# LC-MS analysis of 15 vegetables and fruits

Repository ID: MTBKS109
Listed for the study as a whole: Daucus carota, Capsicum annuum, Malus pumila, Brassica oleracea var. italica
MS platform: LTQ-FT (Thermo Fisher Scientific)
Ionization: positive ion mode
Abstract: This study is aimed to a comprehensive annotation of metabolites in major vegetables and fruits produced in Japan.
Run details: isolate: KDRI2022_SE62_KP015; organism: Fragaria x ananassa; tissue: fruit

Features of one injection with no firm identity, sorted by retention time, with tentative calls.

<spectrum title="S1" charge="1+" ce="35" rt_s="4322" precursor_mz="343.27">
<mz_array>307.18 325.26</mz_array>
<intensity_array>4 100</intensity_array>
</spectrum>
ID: Tentative composition C20H39O2S+. The call may need more than this one scan.

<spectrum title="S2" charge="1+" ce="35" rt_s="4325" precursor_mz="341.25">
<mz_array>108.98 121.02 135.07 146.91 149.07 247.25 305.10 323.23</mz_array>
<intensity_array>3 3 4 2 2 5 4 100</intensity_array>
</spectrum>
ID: Tentative composition C23H33O2+. The call may need more than this one scan.

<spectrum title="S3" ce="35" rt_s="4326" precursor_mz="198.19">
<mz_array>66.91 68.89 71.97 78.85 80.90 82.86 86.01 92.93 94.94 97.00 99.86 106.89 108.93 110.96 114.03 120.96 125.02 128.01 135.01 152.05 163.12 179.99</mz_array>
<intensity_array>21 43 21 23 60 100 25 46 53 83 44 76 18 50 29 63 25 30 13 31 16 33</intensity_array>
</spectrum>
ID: Tentative composition C12H24NO+. The call may need more than this one scan.

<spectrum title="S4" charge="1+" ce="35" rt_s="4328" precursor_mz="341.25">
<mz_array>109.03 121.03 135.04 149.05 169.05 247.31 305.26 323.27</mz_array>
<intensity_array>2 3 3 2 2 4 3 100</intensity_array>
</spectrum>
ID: Tentative composition C23H33O2+. The call may need more than this one scan.

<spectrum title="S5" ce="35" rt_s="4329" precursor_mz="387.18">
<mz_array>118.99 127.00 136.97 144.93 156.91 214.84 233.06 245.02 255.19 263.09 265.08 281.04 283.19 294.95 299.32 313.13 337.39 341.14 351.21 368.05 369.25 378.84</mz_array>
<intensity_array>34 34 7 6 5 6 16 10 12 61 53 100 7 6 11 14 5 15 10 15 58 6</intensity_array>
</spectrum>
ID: Tentative composition C22H27O6+. The call may need more than this one scan.

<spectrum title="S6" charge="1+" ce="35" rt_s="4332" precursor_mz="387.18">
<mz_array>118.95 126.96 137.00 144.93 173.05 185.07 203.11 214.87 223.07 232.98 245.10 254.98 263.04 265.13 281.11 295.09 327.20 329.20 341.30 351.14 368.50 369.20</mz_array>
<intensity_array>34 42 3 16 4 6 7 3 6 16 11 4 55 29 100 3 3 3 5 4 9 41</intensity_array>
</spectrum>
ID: Tentative composition C22H27O6+. The call may need more than this one scan.

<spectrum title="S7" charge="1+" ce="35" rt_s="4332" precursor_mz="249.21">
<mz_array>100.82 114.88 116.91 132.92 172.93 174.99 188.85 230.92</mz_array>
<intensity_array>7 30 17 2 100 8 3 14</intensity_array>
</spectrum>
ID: Tentative composition C13H29O4+. The call may need more than this one scan.

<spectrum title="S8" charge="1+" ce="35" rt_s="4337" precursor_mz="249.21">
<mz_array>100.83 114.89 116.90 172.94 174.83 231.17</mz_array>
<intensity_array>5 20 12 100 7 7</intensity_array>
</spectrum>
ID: Tentative composition C13H29O4+. The call may need more than this one scan.

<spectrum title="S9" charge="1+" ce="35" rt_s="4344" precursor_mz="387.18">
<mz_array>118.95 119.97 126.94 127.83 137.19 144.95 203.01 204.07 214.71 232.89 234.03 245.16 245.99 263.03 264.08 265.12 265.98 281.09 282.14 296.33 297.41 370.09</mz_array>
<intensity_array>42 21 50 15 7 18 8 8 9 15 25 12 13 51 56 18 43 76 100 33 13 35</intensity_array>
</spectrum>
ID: Tentative composition C22H27O6+. The call may need more than this one scan.

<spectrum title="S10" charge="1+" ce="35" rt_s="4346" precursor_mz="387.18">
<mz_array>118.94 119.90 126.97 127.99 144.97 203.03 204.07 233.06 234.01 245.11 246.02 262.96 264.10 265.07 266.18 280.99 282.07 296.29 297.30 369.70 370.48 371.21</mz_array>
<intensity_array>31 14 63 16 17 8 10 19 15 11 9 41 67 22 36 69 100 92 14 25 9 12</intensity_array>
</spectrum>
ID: Tentative composition C22H27O6+. The call may need more than this one scan.

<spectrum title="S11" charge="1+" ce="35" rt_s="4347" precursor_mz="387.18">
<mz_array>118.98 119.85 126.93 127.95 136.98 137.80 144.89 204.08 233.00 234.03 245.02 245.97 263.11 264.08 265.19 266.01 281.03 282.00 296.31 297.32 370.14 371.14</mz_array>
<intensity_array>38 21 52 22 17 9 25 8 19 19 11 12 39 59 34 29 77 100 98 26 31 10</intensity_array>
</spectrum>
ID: Tentative composition C22H27O6+. The call may need more than this one scan.

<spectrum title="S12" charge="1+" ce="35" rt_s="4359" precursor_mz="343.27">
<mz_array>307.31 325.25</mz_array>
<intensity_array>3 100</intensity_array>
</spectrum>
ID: Tentative composition C20H39O2S+. The call may need more than this one scan.

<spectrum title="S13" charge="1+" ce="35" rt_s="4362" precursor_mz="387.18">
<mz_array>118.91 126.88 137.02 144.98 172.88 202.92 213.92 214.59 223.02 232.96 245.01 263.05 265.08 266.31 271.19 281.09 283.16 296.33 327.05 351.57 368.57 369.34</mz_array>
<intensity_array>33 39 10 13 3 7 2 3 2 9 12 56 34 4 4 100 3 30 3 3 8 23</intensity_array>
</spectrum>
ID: Tentative composition C22H27O6+. The call may need more than this one scan.

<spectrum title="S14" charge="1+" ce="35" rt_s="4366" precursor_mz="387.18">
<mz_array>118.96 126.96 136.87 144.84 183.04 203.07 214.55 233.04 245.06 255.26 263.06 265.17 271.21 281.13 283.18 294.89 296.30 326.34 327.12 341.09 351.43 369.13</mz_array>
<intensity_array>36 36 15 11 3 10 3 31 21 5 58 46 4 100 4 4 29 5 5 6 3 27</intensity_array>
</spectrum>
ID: Tentative composition C22H27O6+. The call may need more than this one scan.

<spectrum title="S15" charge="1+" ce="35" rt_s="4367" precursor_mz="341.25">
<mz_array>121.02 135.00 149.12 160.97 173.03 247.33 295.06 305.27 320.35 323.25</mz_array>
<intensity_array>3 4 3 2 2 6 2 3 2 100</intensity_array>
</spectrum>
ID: Tentative composition C23H33O2+. The call may need more than this one scan.

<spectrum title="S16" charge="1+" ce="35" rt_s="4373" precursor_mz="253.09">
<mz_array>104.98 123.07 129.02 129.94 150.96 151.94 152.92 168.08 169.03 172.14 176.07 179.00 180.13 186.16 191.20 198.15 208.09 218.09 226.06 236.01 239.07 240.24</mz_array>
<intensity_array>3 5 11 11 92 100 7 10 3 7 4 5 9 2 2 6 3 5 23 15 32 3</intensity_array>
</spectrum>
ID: Tentative composition C16H13O3+. The call may need more than this one scan.

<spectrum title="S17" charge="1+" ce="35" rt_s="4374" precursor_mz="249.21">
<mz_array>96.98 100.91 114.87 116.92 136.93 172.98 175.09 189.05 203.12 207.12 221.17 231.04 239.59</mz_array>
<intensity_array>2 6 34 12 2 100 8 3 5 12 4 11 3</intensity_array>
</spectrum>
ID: Tentative composition C13H29O4+. The call may need more than this one scan.

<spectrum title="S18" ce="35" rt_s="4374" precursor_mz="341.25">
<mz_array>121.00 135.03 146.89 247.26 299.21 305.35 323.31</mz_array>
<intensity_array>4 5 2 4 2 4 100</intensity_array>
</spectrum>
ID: Tentative composition C23H33O2+. The call may need more than this one scan.

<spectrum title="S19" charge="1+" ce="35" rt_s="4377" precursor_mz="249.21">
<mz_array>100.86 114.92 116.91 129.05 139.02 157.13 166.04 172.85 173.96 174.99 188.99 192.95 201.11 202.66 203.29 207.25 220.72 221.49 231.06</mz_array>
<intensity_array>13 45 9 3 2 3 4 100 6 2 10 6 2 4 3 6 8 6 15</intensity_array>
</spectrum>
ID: Tentative composition C13H29O4+. The call may need more than this one scan.

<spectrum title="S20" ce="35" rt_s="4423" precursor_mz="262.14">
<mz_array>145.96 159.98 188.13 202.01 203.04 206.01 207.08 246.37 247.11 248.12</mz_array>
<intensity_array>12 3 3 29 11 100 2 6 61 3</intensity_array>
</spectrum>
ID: Tentative composition C15H20NO3+. The call may need more than this one scan.

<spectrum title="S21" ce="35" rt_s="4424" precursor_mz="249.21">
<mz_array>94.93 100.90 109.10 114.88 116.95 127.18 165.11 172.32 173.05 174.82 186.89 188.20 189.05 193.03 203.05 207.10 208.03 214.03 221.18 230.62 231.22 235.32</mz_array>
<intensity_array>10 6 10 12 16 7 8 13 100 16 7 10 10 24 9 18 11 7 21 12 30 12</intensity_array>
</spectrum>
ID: Tentative composition C13H29O4+. The call may need more than this one scan.

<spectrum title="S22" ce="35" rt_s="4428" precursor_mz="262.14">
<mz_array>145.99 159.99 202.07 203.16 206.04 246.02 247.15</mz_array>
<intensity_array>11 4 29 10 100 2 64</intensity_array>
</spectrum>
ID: Tentative composition C15H20NO3+. The call may need more than this one scan.
